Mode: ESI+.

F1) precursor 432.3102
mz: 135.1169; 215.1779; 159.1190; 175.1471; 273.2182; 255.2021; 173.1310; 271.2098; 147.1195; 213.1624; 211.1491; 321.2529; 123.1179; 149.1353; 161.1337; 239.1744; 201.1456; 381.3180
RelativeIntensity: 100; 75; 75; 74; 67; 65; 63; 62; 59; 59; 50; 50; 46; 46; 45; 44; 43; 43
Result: The ion is C26H42NO4+. Much of the strong signal is not assigned to this ion. RT 411 s.

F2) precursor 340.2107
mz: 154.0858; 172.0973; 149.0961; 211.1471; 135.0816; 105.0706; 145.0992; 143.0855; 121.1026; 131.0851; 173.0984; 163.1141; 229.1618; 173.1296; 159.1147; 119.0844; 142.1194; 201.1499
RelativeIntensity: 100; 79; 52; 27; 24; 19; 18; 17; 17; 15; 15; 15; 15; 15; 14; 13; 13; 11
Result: Tentative composition C18H30NO5+. Estimated probability 0.59. RT 283 s.
Fragment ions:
- m/z 211.1471 C16H19+
- m/z 201.1499 C11H21O3+
- m/z 172.0973 C8H14NO3+
- m/z 154.0858 C8H12NO2+
- m/z 149.0961 C10H13O+
- m/z 143.0855 C11H11+
- m/z 135.0816 C9H11O+
- m/z 131.0851 C10H11+
- m/z 121.1026 C9H13+
- m/z 119.0844 C9H11+
- m/z 105.0706 C8H9+

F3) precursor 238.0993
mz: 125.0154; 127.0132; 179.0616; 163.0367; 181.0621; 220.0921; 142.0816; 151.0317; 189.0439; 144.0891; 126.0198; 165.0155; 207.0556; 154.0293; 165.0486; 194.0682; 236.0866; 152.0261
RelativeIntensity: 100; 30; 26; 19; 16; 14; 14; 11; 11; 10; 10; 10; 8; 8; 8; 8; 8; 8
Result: The ion is C13H17ClNO+. A better scan would help confirm this. Estimated probability 0.98. RT 599 s.
Fragment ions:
- m/z 207.0556 C12H12ClO+ (loss of CH5N)
- m/z 179.0616 C11H12Cl+ (loss of C2H5NO)
- m/z 152.0261 C8H7ClN+ (loss of C5H10O)
- m/z 151.0317 C9H8Cl+ (loss of C4H9NO)
- m/z 125.0154 C7H6Cl+

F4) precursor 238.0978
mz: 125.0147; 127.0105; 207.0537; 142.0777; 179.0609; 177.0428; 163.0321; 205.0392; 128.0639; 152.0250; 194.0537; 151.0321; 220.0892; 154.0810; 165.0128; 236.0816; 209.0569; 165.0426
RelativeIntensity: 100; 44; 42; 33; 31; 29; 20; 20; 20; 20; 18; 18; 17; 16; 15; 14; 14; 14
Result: The ion is C13H17ClNO+. A better scan would help confirm this. Much of the strong signal is not assigned to this ion. RT 380 s.

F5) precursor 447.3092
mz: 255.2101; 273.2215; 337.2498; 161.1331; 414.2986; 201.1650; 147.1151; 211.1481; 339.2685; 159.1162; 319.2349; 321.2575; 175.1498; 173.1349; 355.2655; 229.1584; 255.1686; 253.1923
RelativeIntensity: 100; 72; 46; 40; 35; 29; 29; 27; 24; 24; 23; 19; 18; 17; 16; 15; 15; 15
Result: Tentative composition C27H43O5+. Estimated probability 0.57. RT 393 s.
Fragment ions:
- m/z 355.2655 C24H35O2+ (loss of C3H8O3)
- m/z 339.2685 C24H35O+
- m/z 337.2498 C24H33O+
- m/z 321.2575 C24H33+
- m/z 273.2215 C19H29O+
- m/z 255.2101 C19H27+
- m/z 229.1584 C16H21O+
- m/z 211.1481 C16H19+
- m/z 201.1650 C15H21+
- m/z 175.1498 C13H19+
- m/z 161.1331 C12H17+
- m/z 159.1162 C12H15+

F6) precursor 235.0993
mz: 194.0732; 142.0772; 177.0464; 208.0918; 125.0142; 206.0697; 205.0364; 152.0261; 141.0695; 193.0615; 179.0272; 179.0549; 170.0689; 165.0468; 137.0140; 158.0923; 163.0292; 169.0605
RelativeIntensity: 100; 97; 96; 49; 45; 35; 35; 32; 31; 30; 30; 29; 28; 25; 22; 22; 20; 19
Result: Tentative composition C13H16ClN2+. Estimated probability 0.80. RT 768 s.
Fragment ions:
- m/z 194.0732 C11H13ClN+ (loss of C2H3N)
- m/z 177.0464 C11H10Cl+ (loss of C2H6N2)
- m/z 165.0468 C10H10Cl+ (loss of C3H6N2)
- m/z 152.0261 C8H7ClN+ (loss of C5H9N)
- m/z 141.0695 C11H9+ (loss of C2H7ClN2)
- m/z 137.0140 C8H6Cl+ (loss of C5H10N2)
- m/z 125.0142 C7H6Cl+

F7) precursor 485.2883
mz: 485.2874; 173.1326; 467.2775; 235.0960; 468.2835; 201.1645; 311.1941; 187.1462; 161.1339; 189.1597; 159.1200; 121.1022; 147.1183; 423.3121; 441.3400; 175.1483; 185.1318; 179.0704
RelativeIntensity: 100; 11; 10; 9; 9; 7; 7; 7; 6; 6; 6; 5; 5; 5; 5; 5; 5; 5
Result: Tentative composition C27H42NaO6+. Another ion of the same compound would help confirm this. Estimated probability 0.68. RT 338 s.
Fragment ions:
- m/z 485.2874 precursor
- m/z 467.2775 C27H40NaO5+ (loss of H2O)
- m/z 201.1645 C15H21+
- m/z 179.0704 C10H11O3+
- m/z 175.1483 C13H19+
- m/z 173.1326 C13H17+
- m/z 161.1339 C12H17+
- m/z 147.1183 C11H15+
- m/z 121.1022 C9H13+

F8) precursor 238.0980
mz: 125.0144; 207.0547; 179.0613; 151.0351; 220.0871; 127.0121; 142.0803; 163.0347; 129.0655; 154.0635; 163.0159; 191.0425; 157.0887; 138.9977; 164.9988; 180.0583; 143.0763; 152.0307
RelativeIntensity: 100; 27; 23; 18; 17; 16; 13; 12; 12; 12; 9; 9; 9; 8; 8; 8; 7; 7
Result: [M+H]+ of C13H16ClNO; best candidate, uncertain: Ketamine, CNC1(c2ccccc2Cl)CCCCC1=O. Estimated probability 0.56. RT 727 s.
Candidates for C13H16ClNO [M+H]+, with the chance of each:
- Ketamine, CNC1(c2ccccc2Cl)CCCCC1=O (56%)
- something else (44%)
Fragment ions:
- m/z 220.0871 C13H15ClN+ (loss of H2O)
- m/z 180.0583 C10H11ClN+ (loss of C3H6O)
- m/z 179.0613 C11H12Cl+ (loss of C2H5NO)
- m/z 125.0144 C7H6Cl+

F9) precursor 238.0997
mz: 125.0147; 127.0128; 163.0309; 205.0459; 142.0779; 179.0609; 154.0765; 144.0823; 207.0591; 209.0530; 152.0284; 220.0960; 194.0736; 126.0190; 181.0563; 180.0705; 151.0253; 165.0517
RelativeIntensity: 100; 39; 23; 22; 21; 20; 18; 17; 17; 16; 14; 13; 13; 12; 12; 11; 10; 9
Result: [M+H]+ of C13H16ClNO; best candidate, uncertain: Ketamine, CNC1(c2ccccc2Cl)CCCCC1=O. Likely class: Benzene and substituted derivatives. Estimated probability 0.56. RT 474 s.
Candidates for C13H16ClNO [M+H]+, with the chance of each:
- Ketamine, CNC1(c2ccccc2Cl)CCCCC1=O (56%)
- something else (44%)
Fragment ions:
- m/z 207.0591 C12H12ClO+ (loss of CH5N)
- m/z 194.0736 C11H13ClN+ (loss of C2H4O)
- m/z 179.0609 C11H12Cl+ (loss of C2H5NO)
- m/z 163.0309 C10H8Cl+ (loss of C3H9NO)
- m/z 144.0823 C10H10N+ (loss of C3H7ClO)
- m/z 125.0147 C7H6Cl+

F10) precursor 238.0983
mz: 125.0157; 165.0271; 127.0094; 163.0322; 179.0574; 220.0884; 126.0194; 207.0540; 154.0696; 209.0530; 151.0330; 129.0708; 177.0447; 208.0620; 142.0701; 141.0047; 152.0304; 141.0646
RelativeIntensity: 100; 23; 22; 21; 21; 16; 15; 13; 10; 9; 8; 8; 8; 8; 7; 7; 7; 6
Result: Losses from the precursor: H2O to 220.0884. Candidate ion formulas, none certain: C11H16N3OS+ 0.09. RT 504 s.

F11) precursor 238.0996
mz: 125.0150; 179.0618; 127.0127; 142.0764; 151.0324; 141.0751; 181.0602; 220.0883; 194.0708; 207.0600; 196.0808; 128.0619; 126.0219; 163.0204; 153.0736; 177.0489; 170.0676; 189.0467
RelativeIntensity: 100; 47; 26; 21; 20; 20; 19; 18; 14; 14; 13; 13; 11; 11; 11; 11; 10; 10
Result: [M+H]+ of C13H16ClNO; best candidate, uncertain: Ketamine, CNC1(c2ccccc2Cl)CCCCC1=O. Likely class: Benzene and substituted derivatives. Estimated probability 0.56. RT 411 s.
Candidates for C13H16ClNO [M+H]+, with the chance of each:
- Ketamine, CNC1(c2ccccc2Cl)CCCCC1=O (56%)
- something else (44%)
Fragment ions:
- m/z 220.0883 C13H15ClN+ (loss of H2O)
- m/z 189.0467 C12H10Cl+ (loss of CH7NO)
- m/z 179.0618 C11H12Cl+ (loss of C2H5NO)
- m/z 151.0324 C9H8Cl+ (loss of C4H9NO)
- m/z 125.0150 C7H6Cl+

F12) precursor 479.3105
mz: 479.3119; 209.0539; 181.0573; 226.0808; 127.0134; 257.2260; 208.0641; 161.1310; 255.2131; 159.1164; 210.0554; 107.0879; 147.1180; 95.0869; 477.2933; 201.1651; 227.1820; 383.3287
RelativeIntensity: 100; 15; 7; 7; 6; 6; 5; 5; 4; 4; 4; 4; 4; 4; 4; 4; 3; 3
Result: The ion is C29H44NaO4+. Another ion of the same compound would help confirm this. RT 353 s.

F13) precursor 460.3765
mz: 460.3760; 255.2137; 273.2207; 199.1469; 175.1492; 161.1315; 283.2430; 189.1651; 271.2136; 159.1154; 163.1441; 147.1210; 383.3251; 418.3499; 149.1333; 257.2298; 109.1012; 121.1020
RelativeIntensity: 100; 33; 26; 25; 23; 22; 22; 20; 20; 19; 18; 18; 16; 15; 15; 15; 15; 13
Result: Tentative composition C29H50NO3+. Estimated probability 0.80. RT 414 s.
Fragment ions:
- m/z 460.3760 precursor
- m/z 283.2430 C21H31+
- m/z 273.2207 C19H29O+
- m/z 255.2137 C19H27+
- m/z 199.1469 C15H19+
- m/z 189.1651 C14H21+
- m/z 175.1492 C13H19+
- m/z 161.1315 C12H17+
- m/z 159.1154 C12H15+
- m/z 149.1333 C11H17+
- m/z 121.1020 C9H13+
- m/z 109.1012 C8H13+

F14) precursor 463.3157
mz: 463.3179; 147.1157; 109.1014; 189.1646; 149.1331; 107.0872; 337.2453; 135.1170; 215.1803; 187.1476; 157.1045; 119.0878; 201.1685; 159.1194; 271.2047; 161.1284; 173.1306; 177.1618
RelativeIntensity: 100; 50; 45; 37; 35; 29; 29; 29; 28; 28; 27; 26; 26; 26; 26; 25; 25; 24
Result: Tentative composition C29H44NaO3+. Another ion of the same compound would help confirm this. Estimated probability 0.73. RT 381 s.
Fragment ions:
- m/z 463.3179 precursor
- m/z 215.1803 C16H23+
- m/z 189.1646 C14H21+
- m/z 149.1331 C11H17+
- m/z 135.1170 C10H15+
- m/z 109.1014 C8H13+
- m/z 107.0872 C8H11+

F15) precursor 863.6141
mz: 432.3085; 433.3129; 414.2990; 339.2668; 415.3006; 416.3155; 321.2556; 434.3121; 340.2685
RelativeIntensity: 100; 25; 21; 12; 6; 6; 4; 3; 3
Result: Tentative composition C52H83N2O8+. Another ion of the same compound would help confirm this. Estimated probability 0.73. RT 350 s.
Fragment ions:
- m/z 416.3155 C26H42NO3+
- m/z 414.2990 C26H40NO3+

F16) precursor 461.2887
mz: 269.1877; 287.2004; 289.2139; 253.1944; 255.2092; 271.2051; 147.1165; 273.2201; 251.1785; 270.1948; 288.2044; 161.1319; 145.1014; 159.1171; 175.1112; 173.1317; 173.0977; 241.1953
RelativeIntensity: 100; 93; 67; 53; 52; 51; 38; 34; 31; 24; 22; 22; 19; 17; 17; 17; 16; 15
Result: Tentative composition C27H41O6+. The call may need more than this one scan. Estimated probability 0.62. RT 327 s.
Fragment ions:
- m/z 289.2139 C19H29O2+
- m/z 287.2004 C19H27O2+
- m/z 273.2201 C19H29O+
- m/z 271.2051 C19H27O+
- m/z 269.1877 C19H25O+
- m/z 255.2092 C19H27+
- m/z 253.1944 C19H25+
- m/z 251.1785 C19H23+
- m/z 241.1953 C18H25+
- m/z 175.1112 C12H15O+
- m/z 173.1317 C13H17+
- m/z 173.0977 C12H13O+
- m/z 161.1319 C12H17+
- m/z 159.1171 C12H15+
- m/z 147.1165 C11H15+
- m/z 145.1014 C11H13+

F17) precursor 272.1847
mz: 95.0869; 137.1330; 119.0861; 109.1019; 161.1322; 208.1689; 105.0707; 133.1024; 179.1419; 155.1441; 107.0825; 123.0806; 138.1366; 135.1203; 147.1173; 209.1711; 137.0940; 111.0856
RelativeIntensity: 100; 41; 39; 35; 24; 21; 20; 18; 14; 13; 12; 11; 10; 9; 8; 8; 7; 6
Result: A weak lead: FA 12:1;O amide of glycine, C14H25NO4, [M+H]+. Estimated probability 0.67. RT 276 s.
Fragment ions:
- m/z 208.1689 C13H22NO+ (loss of CH2O2 + H2O)
- m/z 179.1419 C12H19O+ (loss of C2H7NO3)
- m/z 161.1322 C12H17+
- m/z 155.1441 C10H19O+
- m/z 147.1173 C11H15+
- m/z 137.1330 C10H17+
- m/z 133.1024 C10H13+
- m/z 123.0806 C8H11O+
- m/z 119.0861 C9H11+
- m/z 109.1019 C8H13+
- m/z 105.0707 C8H9+
- m/z 95.0869 C7H11+

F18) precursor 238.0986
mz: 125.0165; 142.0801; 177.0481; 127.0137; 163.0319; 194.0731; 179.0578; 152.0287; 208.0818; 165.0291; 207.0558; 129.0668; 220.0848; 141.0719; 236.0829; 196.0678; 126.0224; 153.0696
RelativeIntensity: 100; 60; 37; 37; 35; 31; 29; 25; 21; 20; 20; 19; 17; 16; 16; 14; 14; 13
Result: [M+H]+ of C13H16ClNO; best candidate, uncertain: Ketamine, CNC1(c2ccccc2Cl)CCCCC1=O. Much of the strong signal is not assigned to this ion. RT 817 s.

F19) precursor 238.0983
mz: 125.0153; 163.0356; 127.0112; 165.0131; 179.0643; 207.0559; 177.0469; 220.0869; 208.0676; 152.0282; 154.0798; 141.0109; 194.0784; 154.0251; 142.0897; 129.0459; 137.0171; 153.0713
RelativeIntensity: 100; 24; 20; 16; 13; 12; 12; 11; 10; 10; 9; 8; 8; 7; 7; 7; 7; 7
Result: Losses from the precursor: H2O to 220.0869, CH5N to 207.0559. Candidate ion formulas, none certain: C11H16N3OS+ 0.09. RT 633 s.

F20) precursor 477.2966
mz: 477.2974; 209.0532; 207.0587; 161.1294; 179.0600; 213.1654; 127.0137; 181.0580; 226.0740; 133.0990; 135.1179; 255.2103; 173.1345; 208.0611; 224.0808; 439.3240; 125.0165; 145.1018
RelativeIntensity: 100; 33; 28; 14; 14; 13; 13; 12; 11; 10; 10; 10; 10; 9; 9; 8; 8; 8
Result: The ion is C29H42NaO4+. Another ion of the same compound would help confirm this. RT 351 s.

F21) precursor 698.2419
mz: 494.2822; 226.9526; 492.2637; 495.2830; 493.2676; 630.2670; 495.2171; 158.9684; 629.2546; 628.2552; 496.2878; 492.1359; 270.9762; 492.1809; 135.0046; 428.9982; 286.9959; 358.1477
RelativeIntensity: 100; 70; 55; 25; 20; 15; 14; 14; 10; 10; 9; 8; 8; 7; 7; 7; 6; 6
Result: Candidate ion formulas, none certain: C26H45NNaO19+ 0.16. RT 699 s.

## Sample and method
Source given for the study: animalia
Mass spectrometer: maXis
Preparation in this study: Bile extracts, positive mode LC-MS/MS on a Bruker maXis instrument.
Method: positive mode LC-MS/MS, maXis
Material: bile
Study: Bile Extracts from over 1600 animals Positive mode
Keywords: Bile Acids, Animals, Bile Salts
